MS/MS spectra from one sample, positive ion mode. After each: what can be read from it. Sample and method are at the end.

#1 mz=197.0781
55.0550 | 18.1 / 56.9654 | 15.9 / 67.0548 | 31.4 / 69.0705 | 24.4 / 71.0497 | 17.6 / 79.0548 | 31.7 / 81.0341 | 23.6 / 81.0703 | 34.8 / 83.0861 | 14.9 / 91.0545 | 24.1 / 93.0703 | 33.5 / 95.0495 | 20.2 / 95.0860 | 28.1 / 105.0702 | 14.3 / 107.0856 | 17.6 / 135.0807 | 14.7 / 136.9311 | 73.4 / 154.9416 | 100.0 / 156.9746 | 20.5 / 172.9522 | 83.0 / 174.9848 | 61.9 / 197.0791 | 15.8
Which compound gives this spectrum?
Ion C8H14NaO4+, likely [M+Na]+ of C8H14O4; structure open. RT = 2.0 min

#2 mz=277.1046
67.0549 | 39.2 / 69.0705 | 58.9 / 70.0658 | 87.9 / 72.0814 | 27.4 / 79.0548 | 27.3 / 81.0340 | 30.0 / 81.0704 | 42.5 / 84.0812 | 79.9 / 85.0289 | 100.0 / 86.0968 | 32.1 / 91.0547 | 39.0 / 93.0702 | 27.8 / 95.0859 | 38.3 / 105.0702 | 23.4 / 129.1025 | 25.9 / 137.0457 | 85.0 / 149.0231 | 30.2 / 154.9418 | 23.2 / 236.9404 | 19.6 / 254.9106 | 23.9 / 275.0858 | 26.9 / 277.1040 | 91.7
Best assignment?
By mass alone: 129.1025 C6H13N2O+, 105.0702 C8H9+, 95.0859 C7H11+, 93.0702 C7H9+, 91.0547 C7H7+, 86.0968 C5H12N+, 85.0289 C4H5O2+, 84.0812 C5H10N+, 81.0704 C6H9+, 81.0340 C5H5O+, 79.0548 C6H7+, 72.0814 C4H10N+, 70.0658 C4H8N+, 69.0705 C5H9+, 67.0549 C5H7+. Possible markers: 91.0547 (benzyl or tropylium), 86.0968 (leucine or isoleucine immonium), 84.0812 (lysine or pipecolate immonium). RT = 2.0 min

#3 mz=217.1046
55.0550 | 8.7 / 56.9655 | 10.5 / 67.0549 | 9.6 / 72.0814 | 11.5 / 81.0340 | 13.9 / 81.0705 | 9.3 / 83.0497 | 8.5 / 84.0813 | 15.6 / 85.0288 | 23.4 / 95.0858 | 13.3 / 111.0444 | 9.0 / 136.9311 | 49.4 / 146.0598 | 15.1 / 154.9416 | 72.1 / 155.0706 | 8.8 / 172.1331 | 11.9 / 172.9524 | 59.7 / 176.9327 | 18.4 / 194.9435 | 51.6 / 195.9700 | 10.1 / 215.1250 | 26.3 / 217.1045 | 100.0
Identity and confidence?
By mass alone: 84.0813 C5H10N+, 81.0705 C6H9+, 72.0814 C4H10N+, 67.0549 C5H7+, 55.0550 C4H7+. Possible markers: 84.0813 (lysine or pipecolate immonium). RT = 2.0 min

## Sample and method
Source: Mus musculus
Mass spectrometer: Q Exactive
Extract: methanol-water (1:1)
Treatment: vehicle
Latitude and longitude as deposited: 35.19 N, 97.44 W
Material: heart slices
Method: C8 column, positive mode, Q Exactive
Data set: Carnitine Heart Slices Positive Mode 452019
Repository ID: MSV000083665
